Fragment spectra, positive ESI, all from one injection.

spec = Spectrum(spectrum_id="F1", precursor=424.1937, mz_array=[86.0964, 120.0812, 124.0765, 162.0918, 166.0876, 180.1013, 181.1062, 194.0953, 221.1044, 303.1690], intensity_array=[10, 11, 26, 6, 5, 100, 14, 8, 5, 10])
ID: Fragments with one fitting formula: 120.0812 C8H10N+, 86.0964 C5H12N+. Observed at 3.6 min.

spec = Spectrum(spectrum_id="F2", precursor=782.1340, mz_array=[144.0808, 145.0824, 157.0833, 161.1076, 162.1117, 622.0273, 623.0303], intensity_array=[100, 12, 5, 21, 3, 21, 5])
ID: Fragments with one fitting formula: 161.1076 C10H13N2+, 144.0808 C10H10N+. Observed at 1.3 min.

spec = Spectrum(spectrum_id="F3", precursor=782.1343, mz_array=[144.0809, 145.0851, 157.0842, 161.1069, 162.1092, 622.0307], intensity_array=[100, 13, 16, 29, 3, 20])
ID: Fragments with one fitting formula: 161.1069 C10H13N2+, 144.0809 C10H10N+. Observed at 1.2 min.

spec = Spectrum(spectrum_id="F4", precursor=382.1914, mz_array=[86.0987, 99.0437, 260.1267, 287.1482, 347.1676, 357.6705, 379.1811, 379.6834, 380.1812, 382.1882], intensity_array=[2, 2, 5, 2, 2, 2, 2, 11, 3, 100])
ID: Fragments with one fitting formula: 99.0437 C5H7O2+. Observed at 3.5 min.

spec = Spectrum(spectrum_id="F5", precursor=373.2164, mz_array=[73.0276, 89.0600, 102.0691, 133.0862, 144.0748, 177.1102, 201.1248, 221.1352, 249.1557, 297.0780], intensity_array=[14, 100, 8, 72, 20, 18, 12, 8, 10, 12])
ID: Fragments with one fitting formula: 133.0862 C6H13O3+, 89.0600 C4H9O2+. Possible markers: 133.0862 (polyethylene glycol unit), 89.0600 (polyethylene glycol unit). Observed at 3.6 min.

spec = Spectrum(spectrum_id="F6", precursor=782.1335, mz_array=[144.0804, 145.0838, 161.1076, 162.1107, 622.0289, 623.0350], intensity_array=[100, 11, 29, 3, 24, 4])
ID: Fragments with one fitting formula: 161.1076 C10H13N2+, 144.0804 C10H10N+. Observed at 1.3 min.

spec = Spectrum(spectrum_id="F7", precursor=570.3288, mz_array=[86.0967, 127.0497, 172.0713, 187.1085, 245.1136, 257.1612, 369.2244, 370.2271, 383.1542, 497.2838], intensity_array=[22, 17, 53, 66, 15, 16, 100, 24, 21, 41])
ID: Fragments with one fitting formula: 172.0713 C6H10N3O3+, 127.0497 C5H7N2O2+, 86.0967 C5H12N+. Possible markers: 86.0967 (leucine or isoleucine immonium). Observed at 3.3 min.

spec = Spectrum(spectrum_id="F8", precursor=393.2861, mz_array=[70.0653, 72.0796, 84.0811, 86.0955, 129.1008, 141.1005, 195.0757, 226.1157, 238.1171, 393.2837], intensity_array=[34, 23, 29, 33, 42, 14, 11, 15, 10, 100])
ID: Ion C19H38N4NaO3+, likely [M+Na]+ of C19H38N4O3; structure open. Class: Carboxylic acids and derivatives. Another ion of the same compound would help confirm this. (p = 0.91). Observed at 2.4 min.
Assigned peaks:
70.0653 C4H8N+
84.0811 C5H10N+
86.0955 C5H12N+
141.1005 C5H14N2NaO+
195.0757 C9H11N2O3+
226.1157 C8H17N3NaO3+
393.2837 C19H38N4NaO3+ (precursor)

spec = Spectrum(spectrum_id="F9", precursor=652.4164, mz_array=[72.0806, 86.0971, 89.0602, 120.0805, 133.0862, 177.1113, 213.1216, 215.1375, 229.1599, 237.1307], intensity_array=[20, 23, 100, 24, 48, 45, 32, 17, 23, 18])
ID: Tentative composition C28H62NO15+. (p = 0.76). Observed at 3.5 min.
Assigned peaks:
89.0602 C4H9O2+
133.0862 C6H13O3+
177.1113 C8H17O4+

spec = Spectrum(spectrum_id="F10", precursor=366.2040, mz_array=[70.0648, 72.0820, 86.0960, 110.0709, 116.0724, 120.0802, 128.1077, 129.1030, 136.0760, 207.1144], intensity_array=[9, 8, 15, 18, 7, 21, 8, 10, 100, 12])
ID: Ion C18H28N3O5+, likely [M+H]+ of C18H27N3O5; structure open. (p = 0.78). Observed at 2.8 min.
Structure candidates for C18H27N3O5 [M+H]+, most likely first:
Tyr-Ala-Leu, CC(C)CC(NC(=O)C(C)NC(=O)C(N)Cc1ccc(O)cc1)C(=O)O, p=0.21
Tyr-Ala-Ile, CCC(C)C(NC(=O)C(C)NC(=O)C(N)Cc1ccc(O)cc1)C(=O)O, p=0.08
Ile-Tyr-Ala, CCC(C)C(N)C(=O)NC(Cc1ccc(O)cc1)C(=O)NC(C)C(=O)O, p=0.07
Tyr-Ile-Ala, CCC(C)C(NC(=O)C(N)Cc1ccc(O)cc1)C(=O)NC(C)C(=O)O, p=0.06
Ala-Tyr-Ile, CCC(C)C(NC(=O)C(Cc1ccc(O)cc1)NC(=O)C(C)N)C(=O)O, p=0.05
something else, p=0.53
Assigned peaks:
70.0648 C4H8N+
86.0960 C5H12N+
110.0709 C5H8N3+
120.0802 C8H10N+
128.1077 C7H14NO+
129.1030 C6H13N2O+
136.0760 C8H10NO+

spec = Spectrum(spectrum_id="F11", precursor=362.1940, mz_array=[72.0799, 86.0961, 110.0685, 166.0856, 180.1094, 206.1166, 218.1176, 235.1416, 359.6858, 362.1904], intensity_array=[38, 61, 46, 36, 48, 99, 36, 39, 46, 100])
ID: Fragments with one fitting formula: 86.0961 C5H12N+. Possible markers: 86.0961 (leucine or isoleucine immonium). Observed at 3.6 min.

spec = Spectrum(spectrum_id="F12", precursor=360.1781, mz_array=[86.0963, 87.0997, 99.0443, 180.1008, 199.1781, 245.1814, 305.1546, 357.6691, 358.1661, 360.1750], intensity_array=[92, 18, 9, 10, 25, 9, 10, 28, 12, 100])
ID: Fragments with one fitting formula: 99.0443 C5H7O2+, 86.0963 C5H12N+. Possible markers: 86.0963 (leucine or isoleucine immonium). Observed at 3.5 min.

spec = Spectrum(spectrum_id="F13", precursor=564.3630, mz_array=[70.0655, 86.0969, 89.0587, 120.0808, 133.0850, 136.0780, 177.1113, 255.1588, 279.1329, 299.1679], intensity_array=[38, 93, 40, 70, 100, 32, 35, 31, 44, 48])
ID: Ion formula C24H54NO13+; adduct and structure open. A better scan would help confirm this. Observed at 3.4 min.

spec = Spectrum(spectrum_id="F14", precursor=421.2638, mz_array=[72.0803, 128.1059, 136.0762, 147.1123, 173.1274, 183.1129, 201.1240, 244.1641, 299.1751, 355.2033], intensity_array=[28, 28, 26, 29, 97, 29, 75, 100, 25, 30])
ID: Fragments with one fitting formula: 147.1123 C6H15N2O2+, 72.0803 C4H10N+. Observed at 2.8 min.

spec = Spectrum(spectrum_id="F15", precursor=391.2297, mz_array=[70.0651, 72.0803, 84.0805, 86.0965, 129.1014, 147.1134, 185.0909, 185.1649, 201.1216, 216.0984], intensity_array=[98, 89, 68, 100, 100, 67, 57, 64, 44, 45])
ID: Fragments with one fitting formula: 86.0965 C5H12N+, 84.0805 C5H10N+, 72.0803 C4H10N+, 70.0651 C4H8N+. Possible markers: 86.0965 (leucine or isoleucine immonium), 84.0805 (lysine or pipecolate immonium), 70.0651 (proline immonium). Observed at 2.4 min.

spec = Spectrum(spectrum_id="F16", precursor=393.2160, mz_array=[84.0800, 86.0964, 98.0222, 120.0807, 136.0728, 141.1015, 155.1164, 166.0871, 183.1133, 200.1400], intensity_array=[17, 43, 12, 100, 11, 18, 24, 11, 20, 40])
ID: Tentatively Leu-Asn-Phe, CC(C)CC(N)C(=O)NC(CC(N)=O)C(=O)NC(Cc1ccccc1)C(=O)O or a related isomer (C19H28N4O5, [M+H]+). Class: Polypeptides. (p = 0.52). Observed at 3.3 min.
Assigned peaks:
84.0800 C5H10N+
86.0964 C5H12N+
120.0807 C8H10N+
141.1015 C7H13N2O+
183.1133 C9H15N2O2+

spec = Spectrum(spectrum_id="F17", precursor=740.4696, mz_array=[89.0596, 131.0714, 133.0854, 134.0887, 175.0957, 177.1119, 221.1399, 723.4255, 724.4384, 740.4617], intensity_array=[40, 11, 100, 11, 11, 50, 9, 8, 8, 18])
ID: Tentatively HO-PEG16-OH, OCCOCCOCCOCCOCCOCCOCCOCCOCCOCCOCCOCCOCCOCCOCCOCCO (C32H66O17, [M+NH4]+). Class: Organooxygen compounds. (p = 0.66). Observed at 3.6 min.
Structure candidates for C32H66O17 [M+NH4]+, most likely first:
HO-PEG16-OH, OCCOCCOCCOCCOCCOCCOCCOCCOCCOCCOCCOCCOCCOCCOCCOCCO, p=0.66
something else, p=0.34
Assigned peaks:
89.0596 C4H9O2+
133.0854 C6H13O3+
175.0957 C8H15O4+
177.1119 C8H17O4+
740.4617 C32H70NO17+ (precursor)

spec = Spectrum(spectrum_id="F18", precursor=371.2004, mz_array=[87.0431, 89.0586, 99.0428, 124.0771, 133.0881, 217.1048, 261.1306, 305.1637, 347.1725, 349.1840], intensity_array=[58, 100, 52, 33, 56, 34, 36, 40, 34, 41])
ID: No annotation. Observed at 3.5 min.

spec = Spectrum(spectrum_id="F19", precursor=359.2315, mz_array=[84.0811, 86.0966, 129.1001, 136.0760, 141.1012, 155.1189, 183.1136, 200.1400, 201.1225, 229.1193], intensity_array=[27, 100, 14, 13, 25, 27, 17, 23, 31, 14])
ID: Tentatively Asn-Leu-Ile, CCC(C)C(NC(=O)C(CC(C)C)NC(=O)C(N)CC(N)=O)C(=O)O or a related isomer (C16H30N4O5, [M+H]+). Class: Polypeptides. A better scan would help confirm this. (p = 0.51). Observed at 3.0 min.
Assigned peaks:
84.0811 C5H10N+
86.0966 C5H12N+
136.0760 C8H10NO+
141.1012 C7H13N2O+
201.1225 C9H17N2O3+

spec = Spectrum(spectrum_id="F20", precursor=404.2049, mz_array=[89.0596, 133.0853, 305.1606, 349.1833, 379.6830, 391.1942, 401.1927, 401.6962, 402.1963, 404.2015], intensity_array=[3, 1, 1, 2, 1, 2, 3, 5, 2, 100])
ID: Fragments with one fitting formula: 89.0596 C4H9O2+. Possible markers: 89.0596 (polyethylene glycol unit). Observed at 3.6 min.

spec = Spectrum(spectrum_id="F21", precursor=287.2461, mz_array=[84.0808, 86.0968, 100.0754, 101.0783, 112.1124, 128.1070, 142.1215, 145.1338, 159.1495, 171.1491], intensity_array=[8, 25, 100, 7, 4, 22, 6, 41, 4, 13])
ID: Tentative composition C14H31N4O2+. (p = 0.53). Observed at 0.2 min.
Structure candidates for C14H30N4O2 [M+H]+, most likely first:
N1,N12-Diacetylspermine, CC(=O)NCCCNCCCCNCCCNC(C)=O, p=0.21
CC(=O)NCCCCCNCCNCCCNC(C)=O (in silico), p=0.03
something else, p=0.76
Assigned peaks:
84.0808 C5H10N+
86.0968 C5H12N+
100.0754 C5H10NO+
112.1124 C7H14N+
128.1070 C7H14NO+
145.1338 C7H17N2O+
159.1495 C8H19N2O+
171.1491 C9H19N2O+

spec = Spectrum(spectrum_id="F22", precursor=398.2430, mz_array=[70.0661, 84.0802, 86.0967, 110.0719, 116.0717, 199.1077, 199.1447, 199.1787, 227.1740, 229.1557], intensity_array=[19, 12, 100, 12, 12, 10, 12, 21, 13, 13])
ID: Tentative composition C18H32N5O5+. This spectrum alone may not be enough to confirm it. (p = 0.62). Observed at 2.7 min.
Assigned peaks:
84.0802 C5H10N+
86.0967 C5H12N+
110.0719 C5H8N3+
199.1077 C9H15N2O3+
199.1447 C10H19N2O2+

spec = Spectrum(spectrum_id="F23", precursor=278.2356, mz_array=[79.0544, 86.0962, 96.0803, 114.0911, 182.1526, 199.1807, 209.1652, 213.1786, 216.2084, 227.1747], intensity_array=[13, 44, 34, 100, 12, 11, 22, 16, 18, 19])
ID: Fragments with one fitting formula: 86.0962 C5H12N+. Possible markers: 86.0962 (leucine or isoleucine immonium). Ranked ion formulas (unconfirmed): C14H32NO4+ 0.14. Observed at 2.7 min.

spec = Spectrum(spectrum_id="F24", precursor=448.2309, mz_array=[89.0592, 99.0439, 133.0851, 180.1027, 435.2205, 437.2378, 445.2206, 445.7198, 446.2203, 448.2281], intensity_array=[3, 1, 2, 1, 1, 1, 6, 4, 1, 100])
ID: Fragments with one fitting formula: 99.0439 C5H7O2+, 89.0592 C4H9O2+. Possible markers: 89.0592 (polyethylene glycol unit). Observed at 3.7 min.

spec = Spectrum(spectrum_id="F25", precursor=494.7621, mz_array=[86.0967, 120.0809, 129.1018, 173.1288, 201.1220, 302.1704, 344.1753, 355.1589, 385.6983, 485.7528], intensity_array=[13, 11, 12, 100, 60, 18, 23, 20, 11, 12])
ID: Fragments with one fitting formula: 129.1018 C6H13N2O+, 120.0809 C8H10N+, 86.0967 C5H12N+. Observed at 3.0 min.

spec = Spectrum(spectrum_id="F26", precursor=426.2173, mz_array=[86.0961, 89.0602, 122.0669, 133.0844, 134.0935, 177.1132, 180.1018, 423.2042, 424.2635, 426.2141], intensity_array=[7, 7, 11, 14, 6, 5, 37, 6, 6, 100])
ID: Tentative composition C22H28N5O4+. (p = 0.52). Observed at 3.7 min.
Assigned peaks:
86.0961 C5H12N+
180.1018 C10H14NO2+
426.2141 C22H28N5O4+ (precursor)

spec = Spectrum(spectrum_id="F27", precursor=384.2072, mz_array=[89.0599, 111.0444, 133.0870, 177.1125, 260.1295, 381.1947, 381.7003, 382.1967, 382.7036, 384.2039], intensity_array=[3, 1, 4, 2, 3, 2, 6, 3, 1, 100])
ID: Fragments with one fitting formula: 111.0444 C6H7O2+, 89.0599 C4H9O2+. Possible markers: 89.0599 (polyethylene glycol unit). Observed at 3.6 min.

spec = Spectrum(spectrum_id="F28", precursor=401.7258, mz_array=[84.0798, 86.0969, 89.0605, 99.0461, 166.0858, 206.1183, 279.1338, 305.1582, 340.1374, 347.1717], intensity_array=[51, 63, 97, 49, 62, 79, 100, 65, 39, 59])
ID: Fragments with one fitting formula: 86.0969 C5H12N+. Possible markers: 86.0969 (leucine or isoleucine immonium). Observed at 3.6 min.

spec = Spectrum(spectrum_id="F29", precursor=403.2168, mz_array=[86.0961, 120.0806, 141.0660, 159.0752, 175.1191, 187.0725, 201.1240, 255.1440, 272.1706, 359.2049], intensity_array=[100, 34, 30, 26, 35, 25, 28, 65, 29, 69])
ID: Fragments with one fitting formula: 141.0660 C6H9N2O2+, 120.0806 C8H10N+, 86.0961 C5H12N+. Possible markers: 120.0806 (phenylalanine immonium), 86.0961 (leucine or isoleucine immonium). Observed at 3.0 min.

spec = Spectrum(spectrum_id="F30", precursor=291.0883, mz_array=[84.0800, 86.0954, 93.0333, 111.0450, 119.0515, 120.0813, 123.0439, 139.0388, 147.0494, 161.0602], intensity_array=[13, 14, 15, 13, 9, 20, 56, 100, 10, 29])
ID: Fragments with one fitting formula: 139.0388 C7H7O3+, 123.0439 C7H7O2+, 93.0333 C6H5O+, 84.0800 C5H10N+. Observed at 2.6 min.

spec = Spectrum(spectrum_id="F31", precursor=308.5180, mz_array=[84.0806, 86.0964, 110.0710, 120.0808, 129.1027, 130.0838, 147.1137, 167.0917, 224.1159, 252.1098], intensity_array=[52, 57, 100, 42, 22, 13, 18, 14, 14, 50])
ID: Fragments with one fitting formula: 86.0964 C5H12N+, 84.0806 C5H10N+. Possible markers: 86.0964 (leucine or isoleucine immonium), 84.0806 (lysine or pipecolate immonium). Observed at 2.7 min.

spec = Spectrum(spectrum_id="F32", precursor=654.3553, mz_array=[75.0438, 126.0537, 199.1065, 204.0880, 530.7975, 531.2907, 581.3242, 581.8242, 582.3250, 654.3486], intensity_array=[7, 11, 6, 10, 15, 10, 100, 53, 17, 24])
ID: Fragments with one fitting formula: 75.0438 C3H7O2+. Observed at 2.8 min.

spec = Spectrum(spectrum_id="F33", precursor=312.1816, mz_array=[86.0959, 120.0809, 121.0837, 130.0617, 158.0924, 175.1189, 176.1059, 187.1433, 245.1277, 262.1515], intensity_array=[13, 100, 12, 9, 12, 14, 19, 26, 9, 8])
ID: Fragments with one fitting formula: 120.0809 C8H10N+, 86.0959 C5H12N+. Possible markers: 120.0809 (phenylalanine immonium). Ranked ion formulas (unconfirmed): C16H26NO5+ 0.10. Observed at 2.7 min.

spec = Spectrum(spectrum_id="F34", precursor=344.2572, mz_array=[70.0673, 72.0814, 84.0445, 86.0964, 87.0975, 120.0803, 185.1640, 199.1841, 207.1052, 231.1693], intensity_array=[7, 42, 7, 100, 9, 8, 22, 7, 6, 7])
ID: Tentatively Val-Leu-Ile, CCC(C)C(NC(=O)C(CC(C)C)NC(=O)C(N)C(C)C)C(=O)O or a related isomer (C17H33N3O4, [M+H]+). Class: Polypeptides. (p = 0.51). Observed at 3.2 min.
Structure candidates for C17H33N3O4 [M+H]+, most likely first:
Val-Ile-Ile, CCC(C)C(NC(=O)C(NC(=O)C(N)C(C)C)C(C)CC)C(=O)O, p=0.06
Val-Ile-Leu, CCC(C)C(NC(=O)C(N)C(C)C)C(=O)NC(CC(C)C)C(=O)O, p=0.04
Val-Leu-Ile, CCC(C)C(NC(=O)C(CC(C)C)NC(=O)C(N)C(C)C)C(=O)O, p=0.03
something else, p=0.87
Assigned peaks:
72.0814 C4H10N+
84.0445 C4H6NO+
86.0964 C5H12N+
120.0803 C8H10N+
185.1640 C10H21N2O+
231.1693 C11H23N2O3+

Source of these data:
Sample origin: Homo sapiens
Acquired on: maXis
Preparation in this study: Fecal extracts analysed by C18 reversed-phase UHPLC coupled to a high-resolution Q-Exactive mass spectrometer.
Clinical group: Crohn's disease
Material: feces
Project: IBD Severity Part 2 Human Samples
